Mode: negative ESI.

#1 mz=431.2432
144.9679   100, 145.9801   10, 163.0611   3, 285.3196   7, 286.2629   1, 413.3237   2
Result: Tentative composition C25H35O6-. This scan alone may not settle the call. Some main peaks are unassigned, so the spectrum may be mixed. Retention time: 4994 s. Energy setting: 35.

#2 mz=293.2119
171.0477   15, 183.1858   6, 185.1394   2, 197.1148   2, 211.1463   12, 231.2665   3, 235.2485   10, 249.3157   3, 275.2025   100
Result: Formula candidates: C18H29O3-, score 0.95. The first would be C18H30O3 as [M-H]-. Precursor loses H2O to 275.2025. Retention time: 5004 s. Energy setting: 35.

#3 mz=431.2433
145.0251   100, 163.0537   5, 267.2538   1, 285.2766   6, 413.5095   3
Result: Tentative composition C25H35O6-. Some main peaks are unassigned, so the spectrum may be mixed. Retention time: 4984 s. Energy setting: 35.

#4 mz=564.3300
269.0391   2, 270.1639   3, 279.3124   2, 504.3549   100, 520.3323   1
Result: Tentative composition C27H51NO9P-. Retention time: 4945 s. Energy setting: 35.

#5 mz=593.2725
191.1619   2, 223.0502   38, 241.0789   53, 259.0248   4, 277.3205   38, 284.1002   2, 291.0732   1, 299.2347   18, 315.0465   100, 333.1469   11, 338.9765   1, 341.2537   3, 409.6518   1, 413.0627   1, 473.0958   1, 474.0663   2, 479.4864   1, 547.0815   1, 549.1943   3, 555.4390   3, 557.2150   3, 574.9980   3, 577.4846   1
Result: Tentative composition C27H46O12P-. This scan alone may not settle the call. Retention time: 4963 s. Energy setting: 35.

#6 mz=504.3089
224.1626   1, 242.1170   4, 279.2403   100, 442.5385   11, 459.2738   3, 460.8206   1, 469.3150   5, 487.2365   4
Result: Tentative composition C25H47NO7P-. This ion alone may not settle the call. Retention time: 4967 s. Energy setting: 35.

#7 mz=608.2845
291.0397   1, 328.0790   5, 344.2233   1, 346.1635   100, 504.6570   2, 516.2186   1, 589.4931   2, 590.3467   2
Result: Formula candidates: C27H47NO12P-, score 0.82. The first would be C27H48NO12P as [M-H]-. Under C27H47NO12P-: fragments: 346.1635 C12H29NO8P-, 328.0790 C10H19NO9P-. Retention time: 5017 s. Energy setting: 35.

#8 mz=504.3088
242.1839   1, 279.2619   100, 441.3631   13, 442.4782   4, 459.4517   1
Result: Tentative composition C25H47NO7P-. This ion alone may not settle the call. Retention time: 4957 s. Energy setting: 35.

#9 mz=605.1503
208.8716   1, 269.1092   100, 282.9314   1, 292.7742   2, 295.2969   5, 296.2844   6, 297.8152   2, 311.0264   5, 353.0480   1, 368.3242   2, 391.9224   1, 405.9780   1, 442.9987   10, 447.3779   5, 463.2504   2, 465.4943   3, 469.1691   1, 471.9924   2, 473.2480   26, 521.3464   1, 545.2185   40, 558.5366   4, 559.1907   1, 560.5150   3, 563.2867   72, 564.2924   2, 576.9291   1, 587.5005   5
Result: Tentative composition C28H29O15-. This scan alone may not settle the call. Some main peaks are unassigned, so the spectrum may be mixed. Retention time: 5005 s. Energy setting: 35.

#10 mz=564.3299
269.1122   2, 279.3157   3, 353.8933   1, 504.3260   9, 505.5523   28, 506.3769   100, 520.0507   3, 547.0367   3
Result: Tentative composition C27H51NO9P-. This scan alone may not settle the call. Some main peaks are unassigned, so the spectrum may be mixed. Retention time: 4954 s. Energy setting: 35.

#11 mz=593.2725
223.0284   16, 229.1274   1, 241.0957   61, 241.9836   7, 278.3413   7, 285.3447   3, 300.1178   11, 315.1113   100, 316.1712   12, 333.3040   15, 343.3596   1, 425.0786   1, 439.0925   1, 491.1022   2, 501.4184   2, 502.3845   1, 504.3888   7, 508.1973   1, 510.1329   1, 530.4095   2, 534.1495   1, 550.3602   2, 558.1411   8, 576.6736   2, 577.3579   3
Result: Tentative composition C27H46O12P-. This scan alone may not settle the call. Retention time: 4953 s. Energy setting: 35.

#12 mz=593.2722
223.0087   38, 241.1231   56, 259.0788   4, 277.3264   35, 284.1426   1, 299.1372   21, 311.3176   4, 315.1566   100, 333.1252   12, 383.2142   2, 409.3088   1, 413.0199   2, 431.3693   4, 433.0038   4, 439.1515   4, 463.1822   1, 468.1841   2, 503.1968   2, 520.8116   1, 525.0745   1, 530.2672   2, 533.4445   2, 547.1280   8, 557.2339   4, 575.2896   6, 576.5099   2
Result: Tentatively the lipid LPI 18:3 (C27H47O12P, [M-H]-). This scan alone may not settle the call. Confidence 0.69. Retention time: 4962 s. Energy setting: 35.
Peak assignments: 223.0087 C6H7O9- | 241.1231 C16H17O2- | 315.1566 C12H28O7P-

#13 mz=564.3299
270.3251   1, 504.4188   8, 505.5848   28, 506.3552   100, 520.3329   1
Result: Tentative composition C27H51NO9P-. This scan alone may not settle the call. Some main peaks are unassigned, so the spectrum may be mixed. Retention time: 4956 s. Energy setting: 35.

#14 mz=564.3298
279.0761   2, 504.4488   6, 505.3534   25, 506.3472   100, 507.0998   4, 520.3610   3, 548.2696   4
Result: Formula candidates: C27H51NO9P-, score 0.60. Retention time: 4989 s. Energy setting: 35.

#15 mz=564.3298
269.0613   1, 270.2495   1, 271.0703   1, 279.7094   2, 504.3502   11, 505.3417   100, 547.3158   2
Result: Tentative composition C27H51NO9P-. This scan alone may not settle the call. Retention time: 4948 s. Energy setting: 35.

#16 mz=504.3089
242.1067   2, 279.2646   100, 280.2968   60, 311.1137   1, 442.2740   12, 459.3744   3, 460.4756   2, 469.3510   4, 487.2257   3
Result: Tentative composition C25H47NO7P-. This ion alone may not settle the call. Retention time: 4973 s. Energy setting: 35.

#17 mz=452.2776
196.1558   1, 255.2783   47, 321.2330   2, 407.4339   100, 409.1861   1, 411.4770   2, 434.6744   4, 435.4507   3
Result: Tentative composition C21H43NO7P-. This scan alone may not settle the call. Some main peaks are unassigned, so the spectrum may be mixed. Retention time: 5026 s. Energy setting: 35.

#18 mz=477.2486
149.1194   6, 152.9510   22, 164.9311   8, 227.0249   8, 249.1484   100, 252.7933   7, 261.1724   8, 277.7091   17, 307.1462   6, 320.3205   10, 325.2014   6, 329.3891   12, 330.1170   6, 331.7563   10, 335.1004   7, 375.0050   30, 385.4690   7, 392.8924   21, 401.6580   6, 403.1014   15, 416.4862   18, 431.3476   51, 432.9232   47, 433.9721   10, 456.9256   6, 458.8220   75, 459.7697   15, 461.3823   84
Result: Tentative composition C26H37O8-. Some main peaks are unassigned, so the spectrum may be mixed. Retention time: 4955 s. Energy setting: 35.

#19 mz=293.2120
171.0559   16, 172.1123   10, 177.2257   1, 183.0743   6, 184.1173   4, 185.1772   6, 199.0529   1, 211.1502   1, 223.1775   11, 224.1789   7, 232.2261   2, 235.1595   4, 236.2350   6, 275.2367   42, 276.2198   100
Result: Tentative composition C18H29O3-. Some main peaks are unassigned, so the spectrum may be mixed. Retention time: 4985 s. Energy setting: 35.

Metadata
Listed for the study as a whole: Petroselinum crispum, blank sample
Acquired on: LTQ-FT (Thermo Fisher Scientific)
Sample: treatment: cultivation shelf grown; tissue: shoot; cultivar: Paramount; organism: Petroselinum crispum
Title: LC-MS analysis of parsley
